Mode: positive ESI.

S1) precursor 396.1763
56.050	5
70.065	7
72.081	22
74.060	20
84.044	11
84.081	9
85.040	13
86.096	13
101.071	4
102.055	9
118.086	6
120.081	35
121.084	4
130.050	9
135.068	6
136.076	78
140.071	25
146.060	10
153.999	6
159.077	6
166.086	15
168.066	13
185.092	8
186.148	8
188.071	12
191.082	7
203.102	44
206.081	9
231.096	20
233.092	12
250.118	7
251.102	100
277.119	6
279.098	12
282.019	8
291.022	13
Tentatively Asp-Tyr-Val, CC(C)C(NC(=O)C(Cc1ccc(O)cc1)NC(=O)C(N)CC(=O)O)C(=O)O or a related isomer (C18H25N3O7, [M+H]+). (p = 0.60). Observed at 1.6 min.
Peak assignments: 56.050 C3H6N+ | 70.065 C4H8N+ | 72.081 C4H10N+ | 74.060 C3H8NO+ | 84.044 C4H6NO+ | 84.081 C5H10N+ | 85.040 C3H5N2O+ | 86.096 C5H12N+ | 102.055 C4H8NO2+ | 118.086 C5H12NO2+ | 120.081 C8H10N+ | 130.050 C5H8NO3+ | 136.076 C8H10NO+ | 140.071 C7H10NO2+ | 146.060 C9H8NO+ | 153.999 C2H4NO7+ | 159.077 C6H11N2O3+ | 166.086 C9H12NO2+ | 168.066 C8H10NO3+ | 185.092 C8H13N2O3+ | 186.148 C10H20NO2+ | 188.071 C11H10NO2+ | 191.082 C10H11N2O2+ | 203.102 C8H15N2O4+ | 206.081 C11H12NO3+ | 233.092 C12H13N2O3+ | 250.118 C12H16N3O3+ | 251.102 C12H15N2O4+ | 277.119 C14H17N2O4+ | 279.098 C13H15N2O5+
Possible structures for C18H25N3O7 [M+H]+ (probability): Asp-Tyr-Val, CC(C)C(NC(=O)C(Cc1ccc(O)cc1)NC(=O)C(N)CC(=O)O)C(=O)O, p=60% | Tyr-Asp-Val, CC(C)C(NC(=O)C(CC(=O)O)NC(=O)C(N)Cc1ccc(O)cc1)C(=O)O, p=4% | not listed, p=36%

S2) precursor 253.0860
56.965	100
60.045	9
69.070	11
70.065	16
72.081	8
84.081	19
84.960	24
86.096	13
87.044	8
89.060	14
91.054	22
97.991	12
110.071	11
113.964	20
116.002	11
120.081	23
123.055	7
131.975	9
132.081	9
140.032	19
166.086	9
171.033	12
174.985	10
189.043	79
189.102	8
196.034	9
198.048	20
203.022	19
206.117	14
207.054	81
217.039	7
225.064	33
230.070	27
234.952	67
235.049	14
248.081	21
Reads as calcium adduct ion (CaC10H17N2O3+). (p = 0.61). Observed at 1.6 min.

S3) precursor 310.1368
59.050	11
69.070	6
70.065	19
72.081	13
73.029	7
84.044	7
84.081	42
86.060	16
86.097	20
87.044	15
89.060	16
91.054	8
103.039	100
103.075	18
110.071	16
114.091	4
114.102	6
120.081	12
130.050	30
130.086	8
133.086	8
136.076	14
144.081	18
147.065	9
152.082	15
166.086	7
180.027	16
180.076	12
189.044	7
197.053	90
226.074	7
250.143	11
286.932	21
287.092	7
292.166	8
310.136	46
Best ion formula, uncertain: C12H21N3NaO5+. This spectrum alone may not be enough to confirm it. (p = 0.58). Observed at 1.6 min.
Peak assignments: 59.050 C3H7O+ | 69.070 C5H9+ | 70.065 C4H8N+ | 72.081 C4H10N+ | 73.029 C3H5O2+ | 84.044 C4H6NO+ | 84.081 C5H10N+ | 86.060 C4H8NO+ | 86.097 C5H12N+ | 87.044 C4H7O2+ | 89.060 C4H9O2+ | 91.054 C7H7+ | 103.039 C4H7O3+ | 103.075 C5H11O2+ | 110.071 C5H8N3+ | 114.102 C5H12N3+ | 120.081 C8H10N+ | 130.050 C5H8NO3+ | 130.086 C6H12NO2+ | 136.076 C8H10NO+ | 144.081 C10H10N+ | 147.065 C6H11O4+ | 152.082 C7H10N3O+ | 166.086 C9H12NO2+ | 180.027 C6H7NNaO4+ | 180.076 C8H10N3O2+ | 197.053 C6H10N2NaO4+ | 310.136 C12H21N3NaO5+ precursor

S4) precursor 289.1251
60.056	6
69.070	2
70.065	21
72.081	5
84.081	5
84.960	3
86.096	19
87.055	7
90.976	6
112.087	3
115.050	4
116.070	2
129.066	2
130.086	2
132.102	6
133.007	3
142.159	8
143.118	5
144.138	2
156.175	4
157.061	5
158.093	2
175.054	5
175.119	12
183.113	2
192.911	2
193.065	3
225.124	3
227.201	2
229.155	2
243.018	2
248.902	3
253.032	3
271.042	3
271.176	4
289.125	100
Fragments with one fitting formula: 143.118 C7H15N2O+, 132.102 C6H14NO2+, 116.070 C5H10NO2+, 115.050 C4H7N2O2+, 112.087 C5H10N3+, 87.055 C3H7N2O+, 86.096 C5H12N+, 84.081 C5H10N+, 72.081 C4H10N+, 70.065 C4H8N+, 69.070 C5H9+. Observed at 1.6 min.

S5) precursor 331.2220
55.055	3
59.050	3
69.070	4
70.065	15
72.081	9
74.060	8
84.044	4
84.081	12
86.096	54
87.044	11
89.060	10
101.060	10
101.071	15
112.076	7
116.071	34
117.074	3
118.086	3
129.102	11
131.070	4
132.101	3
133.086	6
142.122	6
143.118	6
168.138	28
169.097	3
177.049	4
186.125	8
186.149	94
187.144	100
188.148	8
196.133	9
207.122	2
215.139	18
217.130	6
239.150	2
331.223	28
Best ion formula, uncertain: C16H31N2O5+. This scan alone may not settle the call. (p = 0.73). Observed at 1.7 min.
Peak assignments: 69.070 C5H9+ | 70.065 C4H8N+ | 72.081 C4H10N+ | 74.060 C3H8NO+ | 84.081 C5H10N+ | 86.096 C5H12N+ | 87.044 C4H7O2+ | 89.060 C4H9O2+ | 101.060 C5H9O2+ | 101.071 C4H9N2O+ | 112.076 C6H10NO+ | 116.071 C5H10NO2+ | 129.102 C6H13N2O+ | 142.122 C8H16NO+ | 143.118 C7H15N2O+ | 168.138 C10H18NO+ | 186.149 C10H20NO2+ | 187.144 C9H19N2O2+ | 196.133 C11H18NO2+ | 215.139 C10H19N2O3+ | 331.223 C16H31N2O5+ precursor

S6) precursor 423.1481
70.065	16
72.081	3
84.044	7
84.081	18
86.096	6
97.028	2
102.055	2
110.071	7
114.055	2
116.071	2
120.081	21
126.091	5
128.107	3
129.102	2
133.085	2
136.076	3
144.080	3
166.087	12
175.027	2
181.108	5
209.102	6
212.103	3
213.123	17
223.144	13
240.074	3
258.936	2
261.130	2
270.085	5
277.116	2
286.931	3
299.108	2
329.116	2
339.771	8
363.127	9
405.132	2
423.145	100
Neutral losses: C2H4O2 to 363.127. Fragments with one fitting formula: 166.087 C9H12NO2+, 144.080 C10H10N+, 136.076 C8H10NO+, 129.102 C6H13N2O+, 128.107 C7H14NO+, 120.081 C8H10N+, 116.071 C5H10NO2+, 114.055 C5H8NO2+, 110.071 C5H8N3+, 102.055 C4H8NO2+, 86.096 C5H12N+, 84.081 C5H10N+, 84.044 C4H6NO+, 72.081 C4H10N+, 70.065 C4H8N+. Ranked ion formulas (unconfirmed): C22H23N4O3S+ (score 0.29, explains 87%). Observed at 1.7 min.

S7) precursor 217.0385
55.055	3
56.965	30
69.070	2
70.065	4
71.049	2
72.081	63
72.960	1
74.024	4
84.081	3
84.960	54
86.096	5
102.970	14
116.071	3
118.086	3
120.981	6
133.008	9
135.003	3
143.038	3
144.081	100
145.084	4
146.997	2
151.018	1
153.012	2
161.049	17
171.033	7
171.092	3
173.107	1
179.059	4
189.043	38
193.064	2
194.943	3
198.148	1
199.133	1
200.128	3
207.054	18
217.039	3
Neutral losses: CO to 189.043. Observed at 1.7 min.

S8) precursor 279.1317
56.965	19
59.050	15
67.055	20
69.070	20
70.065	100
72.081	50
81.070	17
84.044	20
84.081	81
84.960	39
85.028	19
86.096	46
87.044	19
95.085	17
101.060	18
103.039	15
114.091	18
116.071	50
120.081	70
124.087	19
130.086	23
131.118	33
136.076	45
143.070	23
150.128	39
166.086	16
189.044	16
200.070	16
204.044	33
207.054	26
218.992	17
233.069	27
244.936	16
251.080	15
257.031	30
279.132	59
Best ion formula, uncertain: C12H20N2NaO4+. This ion alone may not settle the call. (p = 0.78). Observed at 1.7 min.
Peak assignments: 59.050 C3H7O+ | 67.055 C5H7+ | 69.070 C5H9+ | 70.065 C4H8N+ | 72.081 C4H10N+ | 81.070 C6H9+ | 84.044 C4H6NO+ | 84.081 C5H10N+ | 85.028 C4H5O2+ | 86.096 C5H12N+ | 87.044 C4H7O2+ | 95.085 C7H11+ | 101.060 C5H9O2+ | 103.039 C4H7O3+ | 114.091 C6H12NO+ | 116.071 C5H10NO2+ | 120.081 C8H10N+ | 130.086 C6H12NO2+ | 131.118 C6H15N2O+ | 136.076 C8H10NO+ | 143.070 C7H11O3+ | 150.128 C10H16N+ | 166.086 C9H12NO2+ | 279.132 C12H20N2NaO4+ precursor

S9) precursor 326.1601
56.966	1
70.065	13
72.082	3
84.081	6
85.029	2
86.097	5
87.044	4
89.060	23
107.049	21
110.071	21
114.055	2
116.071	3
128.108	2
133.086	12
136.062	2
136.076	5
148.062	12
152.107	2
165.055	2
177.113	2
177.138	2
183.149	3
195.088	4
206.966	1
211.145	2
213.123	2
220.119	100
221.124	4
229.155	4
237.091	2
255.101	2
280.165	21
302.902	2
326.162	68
Fragments with one fitting formula: 148.062 C6H6N5+, 110.071 C5H8N3+, 107.049 C7H7O+, 89.060 C4H9O2+, 86.097 C5H12N+, 84.081 C5H10N+, 70.065 C4H8N+. Observed at 1.7 min.

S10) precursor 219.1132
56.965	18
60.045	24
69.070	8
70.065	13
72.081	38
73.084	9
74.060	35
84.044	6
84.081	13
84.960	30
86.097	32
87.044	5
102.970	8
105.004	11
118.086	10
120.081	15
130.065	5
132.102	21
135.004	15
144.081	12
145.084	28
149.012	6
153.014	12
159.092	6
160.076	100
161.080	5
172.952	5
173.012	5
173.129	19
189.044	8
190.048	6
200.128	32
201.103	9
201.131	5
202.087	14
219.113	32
Best ion formula, uncertain: C12H15N2O2+. (p = 0.84). Observed at 1.7 min.
Peak assignments: 60.045 C2H6NO+ | 69.070 C5H9+ | 70.065 C4H8N+ | 72.081 C4H10N+ | 74.060 C3H8NO+ | 84.044 C4H6NO+ | 84.081 C5H10N+ | 87.044 C4H7O2+ | 120.081 C8H10N+ (loss of C4H5NO2) | 130.065 C9H8N+ (loss of C3H7NO2) | 144.081 C10H10N+ (loss of C2H5NO2) | 159.092 C10H11N2+ (loss of C2H4O2) | 160.076 C10H10NO+ (loss of C2H5NO) | 201.103 C12H13N2O+ (loss of H2O) | 219.113 C12H15N2O2+ precursor

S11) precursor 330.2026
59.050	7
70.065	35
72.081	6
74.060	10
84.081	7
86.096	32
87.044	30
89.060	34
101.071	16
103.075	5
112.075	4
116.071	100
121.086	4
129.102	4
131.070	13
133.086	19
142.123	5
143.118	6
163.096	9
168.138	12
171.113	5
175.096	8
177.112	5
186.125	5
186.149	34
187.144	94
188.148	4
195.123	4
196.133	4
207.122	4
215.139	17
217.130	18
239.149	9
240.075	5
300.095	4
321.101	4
Tentatively Thr-Ile-Pro, CCC(C)C(NC(=O)C(N)C(C)O)C(=O)N1CCCC1C(=O)O or a related isomer (C15H27N3O5, [M+H]+). Likely class: Carboxylic acids and derivatives. (p = 0.50). Observed at 1.8 min.
Peak assignments: 59.050 C3H7O+ | 70.065 C4H8N+ | 72.081 C4H10N+ | 74.060 C3H8NO+ | 84.081 C5H10N+ | 86.096 C5H12N+ | 87.044 C4H7O2+ | 89.060 C4H9O2+ | 101.071 C4H9N2O+ | 103.075 C5H11O2+ | 112.075 C6H10NO+ | 116.071 C5H10NO2+ | 131.070 C6H11O3+ | 142.123 C8H16NO+ | 143.118 C7H15N2O+ | 163.096 C7H15O4+ | 168.138 C10H18NO+ | 171.113 C8H15N2O2+ | 175.096 C8H15O4+ | 177.112 C8H17O4+ | 186.149 C10H20NO2+ | 187.144 C9H19N2O2+ | 215.139 C10H19N2O3+

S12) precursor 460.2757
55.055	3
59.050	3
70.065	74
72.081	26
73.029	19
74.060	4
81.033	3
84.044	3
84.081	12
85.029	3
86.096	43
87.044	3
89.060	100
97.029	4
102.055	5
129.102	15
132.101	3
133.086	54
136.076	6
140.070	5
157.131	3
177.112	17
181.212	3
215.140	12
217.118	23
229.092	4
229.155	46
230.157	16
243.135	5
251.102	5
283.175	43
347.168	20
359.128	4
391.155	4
Composition C19H42NO11+; not identified further. Likely class: Carboxylic acids and derivatives. This scan alone may not settle the call. (p = 0.94). Observed at 1.8 min.
Peak assignments: 73.029 C3H5O2+ | 89.060 C4H9O2+ | 97.029 C5H5O2+ | 177.112 C8H17O4+ | 283.175 C12H27O7+

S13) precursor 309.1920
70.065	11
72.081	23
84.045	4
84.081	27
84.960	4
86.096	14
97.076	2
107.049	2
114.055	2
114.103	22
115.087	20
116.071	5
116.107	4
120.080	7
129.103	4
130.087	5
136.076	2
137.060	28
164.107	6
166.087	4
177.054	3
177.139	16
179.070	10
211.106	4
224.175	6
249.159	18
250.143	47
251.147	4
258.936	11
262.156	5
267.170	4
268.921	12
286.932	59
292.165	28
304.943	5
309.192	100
Likely formula C15H24N4O3 ([M+H]+, ion C15H25N4O3+). (p = 0.90). Observed at 1.8 min.
Peak assignments: 70.065 C4H8N+ | 72.081 C4H10N+ | 84.045 C4H6NO+ | 84.081 C5H10N+ | 86.096 C5H12N+ | 114.103 C5H12N3+ | 115.087 C5H11N2O+ | 116.071 C5H10NO2+ | 120.080 C8H10N+ | 129.103 C6H13N2O+ | 130.087 C6H12NO2+ | 137.060 C8H9O2+ | 164.107 C10H14NO+ | 166.087 C9H12NO2+ | 177.054 C10H9O3+ | 177.139 C11H17N2+ | 179.070 C10H11O3+ | 224.175 C12H22N3O+ (loss of C3H3NO2) | 249.159 C14H21N2O2+ (loss of CH4N2O) | 250.143 C14H20NO3+ (loss of CH5N3) | 262.156 C14H20N3O2+ (loss of CH5NO) | 267.170 C14H23N2O3+ (loss of CH2N2) | 292.165 C15H22N3O3+ (loss of NH3) | 309.192 C15H25N4O3+ precursor
Possible structures for C15H24N4O3 [M+H]+ (probability): COc1cc(CCC(=O)NCCCCNC(=N)N)ccc1O (in silico), p=13% | COc1ccc(CCC(=O)NCCCCNC(=N)N)cc1O (in silico), p=7% | not listed, p=80%

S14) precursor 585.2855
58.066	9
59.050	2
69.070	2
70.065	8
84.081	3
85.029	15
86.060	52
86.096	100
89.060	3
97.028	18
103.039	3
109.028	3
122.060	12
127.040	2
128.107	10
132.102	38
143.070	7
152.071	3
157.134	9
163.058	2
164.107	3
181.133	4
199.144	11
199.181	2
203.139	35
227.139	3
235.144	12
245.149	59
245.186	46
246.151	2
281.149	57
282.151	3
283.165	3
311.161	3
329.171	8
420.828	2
Fragments with one fitting formula: 157.134 C8H17N2O+, 143.070 C7H11O3+, 132.102 C6H14NO2+, 128.107 C7H14NO+, 122.060 C7H8NO+, 97.028 C5H5O2+, 86.096 C5H12N+, 86.060 C4H8NO+, 85.029 C4H5O2+, 70.065 C4H8N+, 58.066 C3H8N+. Ranked ion formulas (unconfirmed): C24H45N2O14+ (score 0.48, explains 100%). Observed at 1.8 min.

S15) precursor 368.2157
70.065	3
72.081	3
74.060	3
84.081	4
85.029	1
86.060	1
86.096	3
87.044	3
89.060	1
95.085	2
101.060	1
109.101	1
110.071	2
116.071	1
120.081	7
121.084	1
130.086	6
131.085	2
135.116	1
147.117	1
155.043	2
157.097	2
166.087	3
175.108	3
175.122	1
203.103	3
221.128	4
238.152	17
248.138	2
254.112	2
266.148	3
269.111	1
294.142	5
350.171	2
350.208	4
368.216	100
Best ion formula, uncertain: C16H31N3NaO5+. (p = 0.53). Observed at 1.8 min.
Peak assignments: 70.065 C4H8N+ | 72.081 C4H10N+ | 74.060 C3H8NO+ | 84.081 C5H10N+ | 85.029 C4H5O2+ | 86.060 C4H8NO+ | 86.096 C5H12N+ | 87.044 C4H7O2+ | 89.060 C4H9O2+ | 95.085 C7H11+ | 101.060 C5H9O2+ | 109.101 C8H13+ | 110.071 C5H8N3+ | 116.071 C5H10NO2+ | 120.081 C8H10N+ | 130.086 C6H12NO2+ | 131.085 C10H11+ | 135.116 C10H15+ | 147.117 C11H15+ | 155.043 C4H8N2NaO3+ | 157.097 C7H13N2O2+ | 166.087 C9H12NO2+ | 175.108 C7H15N2O3+ | 175.122 C11H15N2+ | 203.103 C8H15N2O4+ | 238.152 C10H21N3NaO2+ | 248.138 C11H19N3NaO2+ | 254.112 C9H17N3NaO4+ | 266.148 C11H21N3NaO3+ | 269.111 C10H18N2NaO5+ (loss of C6H13N) | 294.142 C12H21N3NaO4+ (loss of C4H10O) | 368.216 C16H31N3NaO5+ precursor
Possible structures for C16H31N3O5 [M+Na]+ (probability): CCCCCNC(=O)CNC(=O)CCNC(=O)C(O)C(C)(C)CO, p=31% | not listed, p=69%

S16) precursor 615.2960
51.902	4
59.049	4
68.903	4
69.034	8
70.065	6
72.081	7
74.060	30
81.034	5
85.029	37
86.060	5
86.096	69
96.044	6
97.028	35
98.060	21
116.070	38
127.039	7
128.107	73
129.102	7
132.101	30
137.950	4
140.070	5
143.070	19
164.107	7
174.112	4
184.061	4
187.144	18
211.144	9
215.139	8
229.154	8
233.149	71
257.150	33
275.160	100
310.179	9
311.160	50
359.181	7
Fragments with one fitting formula: 164.107 C10H14NO+, 143.070 C7H11O3+, 129.102 C6H13N2O+, 128.107 C7H14NO+, 127.039 C6H7O3+, 116.070 C5H10NO2+, 98.060 C5H8NO+, 97.028 C5H5O2+, 96.044 C5H6NO+, 86.096 C5H12N+, 85.029 C4H5O2+, 81.034 C5H5O+, 74.060 C3H8NO+, 72.081 C4H10N+, 70.065 C4H8N+, 69.034 C4H5O+. Ranked ion formulas (unconfirmed): C25H47N2O15+ (score 0.36, explains 100%). Observed at 1.8 min.

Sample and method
Species: Homo sapiens
Mass spectrometer: Q Exactive
Study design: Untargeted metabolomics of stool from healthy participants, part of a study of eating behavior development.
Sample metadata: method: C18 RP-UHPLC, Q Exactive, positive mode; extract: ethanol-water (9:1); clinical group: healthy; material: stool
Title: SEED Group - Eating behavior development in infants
